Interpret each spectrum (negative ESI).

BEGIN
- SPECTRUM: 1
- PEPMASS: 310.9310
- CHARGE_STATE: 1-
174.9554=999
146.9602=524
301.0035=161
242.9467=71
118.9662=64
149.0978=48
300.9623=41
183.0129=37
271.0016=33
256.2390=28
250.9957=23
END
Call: Likely inorganic or metal-containing ion. It comes off at 624 s. Collision energy 40.

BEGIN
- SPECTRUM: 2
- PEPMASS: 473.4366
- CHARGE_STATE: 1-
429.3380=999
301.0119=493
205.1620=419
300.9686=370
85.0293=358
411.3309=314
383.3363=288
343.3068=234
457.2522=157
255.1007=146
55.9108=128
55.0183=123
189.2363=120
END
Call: No formula scored well. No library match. The spectrum may be mixed. It comes off at 620 s. Collision energy 40.

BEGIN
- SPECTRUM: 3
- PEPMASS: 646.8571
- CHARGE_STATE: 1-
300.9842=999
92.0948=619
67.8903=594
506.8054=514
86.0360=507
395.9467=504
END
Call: Likely inorganic or metal-containing ion. It comes off at 617 s. Collision energy 40.

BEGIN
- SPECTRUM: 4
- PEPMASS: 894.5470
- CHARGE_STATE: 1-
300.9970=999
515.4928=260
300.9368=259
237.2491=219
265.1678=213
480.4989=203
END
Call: Best ion formula, uncertain: C46H82NNaO12P-. Another ion of the same compound would help confirm this. It comes off at 617 s. Collision energy 40.

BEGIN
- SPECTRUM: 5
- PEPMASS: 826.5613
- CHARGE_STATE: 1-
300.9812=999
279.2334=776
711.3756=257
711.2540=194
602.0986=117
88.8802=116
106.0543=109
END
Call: Best ion formula, uncertain: C45H81NO10P-. Some main peaks are unassigned, so the spectrum may be mixed. It comes off at 619 s. Collision energy 40.

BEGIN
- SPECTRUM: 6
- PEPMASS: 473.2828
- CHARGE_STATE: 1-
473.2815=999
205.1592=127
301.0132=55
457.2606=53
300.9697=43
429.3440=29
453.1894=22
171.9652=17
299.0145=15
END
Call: Best ion formula, uncertain: C28H42O4P-. This scan alone may not settle the call. The spectrum may be mixed. It comes off at 622 s. Collision energy 40.

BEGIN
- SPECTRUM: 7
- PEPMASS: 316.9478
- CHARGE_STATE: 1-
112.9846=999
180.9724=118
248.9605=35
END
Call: Probably not a sample metabolite as such: salt cluster ion, C5HO6F6Na2-. It comes off at 623 s. Collision energy 40.

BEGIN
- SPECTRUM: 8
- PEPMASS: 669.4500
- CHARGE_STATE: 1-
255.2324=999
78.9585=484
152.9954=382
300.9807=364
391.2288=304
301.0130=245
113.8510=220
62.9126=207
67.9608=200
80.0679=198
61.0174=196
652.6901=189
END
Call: Peaks explained: 152.9954 C3H6O5P-, 78.9585 O3P-. Ion formula C37H66O8P-; adduct and structure open. It comes off at 617 s. Collision energy 40.

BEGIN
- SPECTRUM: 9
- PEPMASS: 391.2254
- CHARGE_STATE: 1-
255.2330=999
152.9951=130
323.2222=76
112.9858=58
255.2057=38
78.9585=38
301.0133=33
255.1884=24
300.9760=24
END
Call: Best ion formula, uncertain: C19H36O6P-. Another ion of the same compound would help confirm this. It comes off at 618 s. Collision energy 40.

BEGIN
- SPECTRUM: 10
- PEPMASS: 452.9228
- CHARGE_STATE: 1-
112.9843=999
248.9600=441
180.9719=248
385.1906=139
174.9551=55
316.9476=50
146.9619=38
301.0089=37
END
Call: Likely inorganic or metal-containing ion. It comes off at 622 s. Collision energy 40.

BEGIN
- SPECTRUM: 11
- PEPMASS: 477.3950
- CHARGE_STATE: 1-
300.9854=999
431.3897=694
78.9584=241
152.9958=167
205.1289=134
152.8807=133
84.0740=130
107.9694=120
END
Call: Best ion formula, uncertain: C30H53O4-. Another ion of the same compound would help confirm this. Some main peaks are unassigned, so the spectrum may be mixed. It comes off at 619 s. Collision energy 40.

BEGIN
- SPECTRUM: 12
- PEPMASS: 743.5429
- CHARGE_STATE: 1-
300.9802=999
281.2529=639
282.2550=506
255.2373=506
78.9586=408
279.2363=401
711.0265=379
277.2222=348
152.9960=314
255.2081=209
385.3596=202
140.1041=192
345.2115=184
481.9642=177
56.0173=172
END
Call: Best ion formula, uncertain: C41H77NO8P-. The selected precursor is its M+1 isotope peak. It comes off at 621 s. Collision energy 40.

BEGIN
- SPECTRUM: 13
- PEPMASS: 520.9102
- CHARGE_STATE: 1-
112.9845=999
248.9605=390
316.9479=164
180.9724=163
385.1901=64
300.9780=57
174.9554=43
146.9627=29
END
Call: Likely inorganic or metal-containing ion. It comes off at 621 s. Collision energy 40.

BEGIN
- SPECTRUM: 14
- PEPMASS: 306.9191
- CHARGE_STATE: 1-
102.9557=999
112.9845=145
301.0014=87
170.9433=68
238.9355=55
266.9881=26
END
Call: Likely inorganic or metal-containing ion. It comes off at 617 s. Collision energy 40.

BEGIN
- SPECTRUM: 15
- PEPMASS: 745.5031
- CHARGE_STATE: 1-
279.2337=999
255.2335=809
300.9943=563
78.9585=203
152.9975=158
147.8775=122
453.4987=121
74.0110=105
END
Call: Peaks explained: 453.4987 C31H65O-, 78.9585 O3P-. Ion formula C40H74O10P-; adduct and structure open. It comes off at 621 s. Collision energy 40.

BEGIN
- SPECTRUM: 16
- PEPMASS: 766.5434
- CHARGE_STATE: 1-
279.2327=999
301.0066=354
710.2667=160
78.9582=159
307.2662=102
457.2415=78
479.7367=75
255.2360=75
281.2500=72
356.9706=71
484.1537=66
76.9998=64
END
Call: Ion formula C43H77NO8P-; adduct and structure open. It comes off at 618 s. Collision energy 40.

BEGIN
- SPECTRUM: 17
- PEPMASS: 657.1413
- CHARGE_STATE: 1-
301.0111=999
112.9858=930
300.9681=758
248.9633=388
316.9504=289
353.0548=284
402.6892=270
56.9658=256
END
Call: Likely inorganic or metal-containing ion. The spectrum may be mixed. It comes off at 621 s. Collision energy 40.

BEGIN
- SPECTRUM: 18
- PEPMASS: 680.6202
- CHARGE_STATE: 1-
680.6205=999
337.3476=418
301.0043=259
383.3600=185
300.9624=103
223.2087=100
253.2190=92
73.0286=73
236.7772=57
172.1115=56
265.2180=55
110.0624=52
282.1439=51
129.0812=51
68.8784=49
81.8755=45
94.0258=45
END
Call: No formula scored well. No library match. It comes off at 619 s. Collision energy 40.

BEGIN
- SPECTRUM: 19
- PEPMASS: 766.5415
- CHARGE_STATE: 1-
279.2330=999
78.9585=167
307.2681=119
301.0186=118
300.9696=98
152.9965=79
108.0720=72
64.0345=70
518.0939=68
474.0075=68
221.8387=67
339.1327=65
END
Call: Peaks explained: 339.1327 C17H24O5P-, 78.9585 O3P-. Ion formula C43H77NO8P-; adduct and structure open. It comes off at 616 s. Collision energy 40.

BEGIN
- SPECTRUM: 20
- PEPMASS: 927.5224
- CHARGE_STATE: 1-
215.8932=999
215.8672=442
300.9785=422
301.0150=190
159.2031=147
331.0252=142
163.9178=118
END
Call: Best ion formula, uncertain: C48H80O15P-. This scan alone may not settle the call. Some main peaks are unassigned, so the spectrum may be mixed. It comes off at 620 s. Collision energy 40.

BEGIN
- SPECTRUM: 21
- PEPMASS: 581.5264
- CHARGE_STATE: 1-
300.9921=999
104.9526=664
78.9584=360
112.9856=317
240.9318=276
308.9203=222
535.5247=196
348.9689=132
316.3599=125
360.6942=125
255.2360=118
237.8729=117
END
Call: Best ion formula, uncertain: C35H69N2O4-. Another ion of the same compound would help confirm this. Some main peaks are unassigned, so the spectrum may be mixed. It comes off at 619 s. Collision energy 40.

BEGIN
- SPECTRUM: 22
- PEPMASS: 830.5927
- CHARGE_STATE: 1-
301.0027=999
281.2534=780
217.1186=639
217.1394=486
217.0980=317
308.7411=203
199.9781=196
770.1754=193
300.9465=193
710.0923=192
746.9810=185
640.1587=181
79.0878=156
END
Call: Best ion formula, uncertain: C45H85NO10P-. Some main peaks are unassigned, so the spectrum may be mixed. It comes off at 623 s. Collision energy 40.

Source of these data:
Organism: Triticum aestivum
Instrument: Thermo Q Exactive HF-X Orbitrap
Run details: material: grain; method: negative polarity, C18; extract: 80% methanol; strain: Zhengmai 7698; cultivar: ZM7698; chromatography: Reversed phase; Thermo Hypersil GOLD C18 (100 x 2.1mm, 1.9um)
Data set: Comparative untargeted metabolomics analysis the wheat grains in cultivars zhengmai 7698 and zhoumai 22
